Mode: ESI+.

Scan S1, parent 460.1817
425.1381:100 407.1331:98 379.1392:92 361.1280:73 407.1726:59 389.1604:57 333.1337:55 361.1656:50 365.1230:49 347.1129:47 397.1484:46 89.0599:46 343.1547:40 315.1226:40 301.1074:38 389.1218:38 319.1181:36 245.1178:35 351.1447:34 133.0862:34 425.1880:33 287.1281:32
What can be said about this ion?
Ion C20H30NO11+, likely [M+NH4]+ of C20H26O11; structure open. Estimated probability 0.92. Retention 4.7 min.

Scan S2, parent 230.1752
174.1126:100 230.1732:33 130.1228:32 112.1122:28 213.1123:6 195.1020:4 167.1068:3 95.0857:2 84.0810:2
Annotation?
Losses from the precursor: C4H8 to 174.1126. [M+H]+ of C12H23NO3, probably Icaridin, CCC(C)OC(=O)N1CCCCC1CCO. Likely class: Piperidines. Estimated probability 0.81. Retention 4.7 min.
Possible structures for C12H23NO3 [M+H]+ (probability): Icaridin, CCC(C)OC(=O)N1CCCCC1CCO, p=81% | other, p=19%

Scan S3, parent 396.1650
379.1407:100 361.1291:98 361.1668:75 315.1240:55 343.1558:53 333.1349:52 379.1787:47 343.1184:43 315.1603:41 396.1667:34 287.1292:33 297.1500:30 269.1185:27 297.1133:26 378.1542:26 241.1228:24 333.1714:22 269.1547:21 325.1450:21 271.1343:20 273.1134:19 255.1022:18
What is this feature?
Losses from the precursor: H2O to 378.1542, H2O + NH3 to 361.1291. Composition C19H26NO8+; not identified further. Retention 4.8 min.

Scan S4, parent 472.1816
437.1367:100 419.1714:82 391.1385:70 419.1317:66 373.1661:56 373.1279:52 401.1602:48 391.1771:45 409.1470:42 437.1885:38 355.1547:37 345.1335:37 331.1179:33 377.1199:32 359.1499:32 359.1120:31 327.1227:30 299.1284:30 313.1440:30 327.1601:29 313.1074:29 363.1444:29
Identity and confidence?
Composition C21H30NO11+; not identified further. Estimated probability 0.98. Retention 4.8 min.

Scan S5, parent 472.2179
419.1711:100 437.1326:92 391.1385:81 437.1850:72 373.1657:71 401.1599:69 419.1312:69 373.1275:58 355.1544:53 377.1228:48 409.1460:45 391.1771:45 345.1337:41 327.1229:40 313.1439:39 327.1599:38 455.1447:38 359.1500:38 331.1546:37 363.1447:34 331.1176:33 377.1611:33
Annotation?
Ion C22H34NO10+, likely [M+NH4]+ of C22H30O10; structure open. Estimated probability 0.87. Retention 4.9 min.

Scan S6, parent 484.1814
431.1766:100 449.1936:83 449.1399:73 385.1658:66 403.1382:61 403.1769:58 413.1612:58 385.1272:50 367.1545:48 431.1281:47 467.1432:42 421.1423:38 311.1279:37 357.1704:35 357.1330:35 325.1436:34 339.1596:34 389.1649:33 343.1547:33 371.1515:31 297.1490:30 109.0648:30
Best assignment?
Ion formula probably C22H30NO11+. Retention 4.9 min.

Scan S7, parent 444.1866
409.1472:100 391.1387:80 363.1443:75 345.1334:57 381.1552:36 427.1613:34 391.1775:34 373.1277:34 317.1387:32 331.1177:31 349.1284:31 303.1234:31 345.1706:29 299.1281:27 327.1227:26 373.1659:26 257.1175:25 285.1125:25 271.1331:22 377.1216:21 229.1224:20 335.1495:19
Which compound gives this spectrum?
Losses from the precursor: NH3 to 427.1613. Ion C20H30NO10+, likely [M+NH4]+ of C20H26O10; structure open. Estimated probability 0.98. Retention 5.0 min.

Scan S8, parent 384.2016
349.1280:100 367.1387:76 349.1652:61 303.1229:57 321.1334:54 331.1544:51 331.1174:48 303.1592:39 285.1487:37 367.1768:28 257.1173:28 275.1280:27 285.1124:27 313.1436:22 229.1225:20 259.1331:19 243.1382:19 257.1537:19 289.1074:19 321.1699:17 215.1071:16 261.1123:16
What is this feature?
Losses from the precursor: H2O + NH3 to 349.1652. Ion C19H30NO7+, likely [M+NH4]+ of C19H26O7; structure open. Estimated probability 0.99. Retention 5.0 min.

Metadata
Source given for the study: environmental samples
Mass spectrometer: Q Exactive
Study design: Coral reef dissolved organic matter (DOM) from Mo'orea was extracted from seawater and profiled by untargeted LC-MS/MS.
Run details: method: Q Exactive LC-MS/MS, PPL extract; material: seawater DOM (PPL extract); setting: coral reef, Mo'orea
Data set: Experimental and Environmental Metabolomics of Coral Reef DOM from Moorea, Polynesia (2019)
